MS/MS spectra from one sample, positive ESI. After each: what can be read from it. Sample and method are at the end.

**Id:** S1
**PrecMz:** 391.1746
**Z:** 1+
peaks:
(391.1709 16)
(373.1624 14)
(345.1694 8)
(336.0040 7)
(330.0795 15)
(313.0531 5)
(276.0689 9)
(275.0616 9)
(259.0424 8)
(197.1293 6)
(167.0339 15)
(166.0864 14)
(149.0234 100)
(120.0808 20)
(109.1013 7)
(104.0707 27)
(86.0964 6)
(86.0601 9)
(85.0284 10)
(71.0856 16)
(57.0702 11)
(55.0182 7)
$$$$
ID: [M+K]+ of C17H28N4O4; a weak lead is Posatirelin, CC(C)CC(NC(=O)C1CCCC(=O)N1)C(=O)N1CCCC1C(N)=O or something close to it. (p = 0.58). Retention 248 s.
Annotated peaks: 391.1709: C17H28KN4O4+ precursor | 345.1694: C16H26KN4O2+ loss of CH2O2 | 197.1293: C10H17N2O2+ loss of C7H11KN2O2 | 166.0864: C9H12NO2+ | 120.0808: C8H10N+ | 109.1013: C8H13+ | 104.0707: C4H10NO2+ | 86.0964: C5H12N+ | 86.0601: C4H8NO+ | 85.0284: C4H5O2+ | 71.0856: C5H11+ | 57.0702: C4H9+ | 55.0182: C3H3O+
Ranked candidates for C17H28N4O4 [M+K]+: Posatirelin, CC(C)CC(NC(=O)C1CCCC(=O)N1)C(=O)N1CCCC1C(N)=O: 58% | other: 42%

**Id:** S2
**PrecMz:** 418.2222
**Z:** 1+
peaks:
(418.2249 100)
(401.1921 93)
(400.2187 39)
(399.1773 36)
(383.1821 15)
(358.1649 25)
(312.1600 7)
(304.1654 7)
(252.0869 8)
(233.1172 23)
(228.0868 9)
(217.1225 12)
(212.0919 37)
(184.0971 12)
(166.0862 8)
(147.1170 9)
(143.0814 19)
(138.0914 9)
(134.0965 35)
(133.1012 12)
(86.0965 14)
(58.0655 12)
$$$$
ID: Tentative composition C23H32NO6+. Retention 285 s.

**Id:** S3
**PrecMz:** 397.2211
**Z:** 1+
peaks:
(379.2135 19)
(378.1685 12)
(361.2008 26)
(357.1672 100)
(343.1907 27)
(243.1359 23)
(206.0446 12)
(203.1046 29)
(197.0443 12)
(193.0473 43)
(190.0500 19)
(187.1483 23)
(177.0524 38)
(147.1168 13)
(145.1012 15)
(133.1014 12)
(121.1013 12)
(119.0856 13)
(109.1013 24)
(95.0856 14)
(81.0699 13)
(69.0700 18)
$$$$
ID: Tentative composition C21H33O7+. This scan alone may not settle the call. Retention 289 s.

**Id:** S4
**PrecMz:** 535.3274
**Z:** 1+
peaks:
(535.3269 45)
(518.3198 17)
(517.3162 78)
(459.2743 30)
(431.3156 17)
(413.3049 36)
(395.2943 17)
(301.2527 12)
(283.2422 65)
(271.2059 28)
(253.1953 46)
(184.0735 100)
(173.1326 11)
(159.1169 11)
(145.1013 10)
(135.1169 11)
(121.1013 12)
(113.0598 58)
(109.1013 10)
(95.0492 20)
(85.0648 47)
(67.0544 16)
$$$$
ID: Mass differences fit H2O to 517.3162. Candidate ion formulas, none certain: C30H47O8+, score 0.86; C31H43N4O4+, score 0.11. Assuming C30H47O8+: fragment formulas: 517.3162 C30H45O7+, 459.2743 C27H39O6+, 431.3156 C27H43O4+, 413.3049 C27H41O3+, 395.2943 C27H39O2+, 301.2527 C21H33O+, 283.2422 C21H31+, 271.2059 C19H27O+, 253.1953 C19H25+, 173.1326 C13H17+, 159.1169 C12H15+, 145.1013 C11H13+, 135.1169 C10H15+, 113.0598 C6H9O2+, 109.1013 C8H13+, 95.0492 C6H7O+, 85.0648 C5H9O+, 67.0544 C5H7+. Retention 324 s.

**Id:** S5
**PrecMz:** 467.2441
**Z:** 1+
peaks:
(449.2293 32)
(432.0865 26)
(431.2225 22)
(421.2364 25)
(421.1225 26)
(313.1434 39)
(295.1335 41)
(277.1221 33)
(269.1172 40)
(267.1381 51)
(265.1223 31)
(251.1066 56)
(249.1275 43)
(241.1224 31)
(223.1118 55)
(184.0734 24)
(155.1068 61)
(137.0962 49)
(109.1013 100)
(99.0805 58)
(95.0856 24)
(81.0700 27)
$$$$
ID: Tentative composition C28H35O6+. (p = 0.78). Retention 325 s.
Annotated peaks: 431.2225: C28H31O4+ loss of 2 H2O | 421.2364: C27H33O4+ loss of CH2O2 | 313.1434: C19H21O4+ loss of C9H14O2 | 295.1335: C19H19O3+ loss of C9H16O3 | 277.1221: C19H17O2+ loss of C9H18O4 | 269.1172: C17H17O3+ loss of C11H18O3 | 267.1381: C18H19O2+ | 265.1223: C18H17O2+ | 251.1066: C17H15O2+ | 249.1275: C18H17O+ | 241.1224: C16H17O2+ | 223.1118: C16H15O+ | 184.0734: C9H12O4+• | 155.1068: C9H15O2+ | 137.0962: C9H13O+ | 109.1013: C8H13+ | 99.0805: C6H11O+ | 95.0856: C7H11+ | 81.0700: C6H9+

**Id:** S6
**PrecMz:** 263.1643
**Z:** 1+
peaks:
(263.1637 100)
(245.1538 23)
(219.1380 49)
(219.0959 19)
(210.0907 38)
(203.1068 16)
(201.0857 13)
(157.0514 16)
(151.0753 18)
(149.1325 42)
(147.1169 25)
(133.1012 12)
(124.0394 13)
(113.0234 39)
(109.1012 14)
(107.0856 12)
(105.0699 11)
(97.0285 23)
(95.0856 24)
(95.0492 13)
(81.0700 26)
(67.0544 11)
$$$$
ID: Likely formula C16H22O3 ([M+H]+, ion C16H23O3+). (p = 0.72). Retention 328 s.
Annotated peaks: 263.1637: C16H23O3+ precursor | 245.1538: C16H21O2+ loss of H2O | 219.1380: C14H19O2+ loss of C2H4O | 203.1068: C13H15O2+ loss of C3H8O | 151.0753: C9H11O2+ loss of C7H12O | 149.1325: C11H17+ loss of C5H6O3 | 147.1169: C11H15+ loss of C5H8O3 | 133.1012: C10H13+ loss of C6H10O3 | 113.0234: C5H5O3+ loss of C11H18 | 109.1012: C8H13+ loss of C8H10O3 | 107.0856: C8H11+ loss of C8H12O3 | 105.0699: C8H9+ loss of C8H14O3 | 97.0285: C5H5O2+ loss of C11H18O | 95.0856: C7H11+ loss of C9H12O3 | 95.0492: C6H7O+ loss of C10H16O2 | 81.0700: C6H9+ loss of C10H14O3 | 67.0544: C5H7+ loss of C11H16O3

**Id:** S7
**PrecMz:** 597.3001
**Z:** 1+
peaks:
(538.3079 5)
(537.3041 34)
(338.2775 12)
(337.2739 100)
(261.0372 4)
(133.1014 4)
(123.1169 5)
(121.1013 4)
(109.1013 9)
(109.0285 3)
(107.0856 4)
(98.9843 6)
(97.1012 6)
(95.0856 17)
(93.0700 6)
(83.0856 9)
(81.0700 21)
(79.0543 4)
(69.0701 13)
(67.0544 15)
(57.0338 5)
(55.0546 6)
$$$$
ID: By mass alone: 123.1169 C9H15+, 109.1013 C8H13+, 97.1012 C7H13+, 95.0856 C7H11+, 93.0700 C7H9+, 83.0856 C6H11+, 81.0700 C6H9+, 69.0701 C5H9+, 67.0544 C5H7+, 57.0338 C3H5O+, 55.0546 C4H7+. Retention 353 s.

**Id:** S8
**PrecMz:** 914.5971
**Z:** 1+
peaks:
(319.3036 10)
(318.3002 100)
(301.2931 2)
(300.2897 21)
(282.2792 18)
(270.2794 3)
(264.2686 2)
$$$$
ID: Tentative composition C52H84NO12+. This ion alone may not settle the call. (p = 0.56). Retention 354 s.
Annotated peaks: 318.3002: C18H40NO3+ | 300.2897: C18H38NO2+ | 282.2792: C18H36NO+

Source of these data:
Source: Alternaria
Mass spectrometer: Q Exactive
Study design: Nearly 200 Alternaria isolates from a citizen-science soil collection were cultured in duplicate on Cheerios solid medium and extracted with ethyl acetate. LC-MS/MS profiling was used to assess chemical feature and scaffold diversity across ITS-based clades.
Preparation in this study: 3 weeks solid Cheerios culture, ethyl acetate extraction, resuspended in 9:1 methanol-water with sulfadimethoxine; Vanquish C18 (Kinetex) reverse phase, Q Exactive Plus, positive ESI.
Material: fungal culture extract
Extract: ethyl acetate
Time: 3 weeks
Method: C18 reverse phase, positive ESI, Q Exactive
Study: Chemical and Genetic Fungal Diversity
Repository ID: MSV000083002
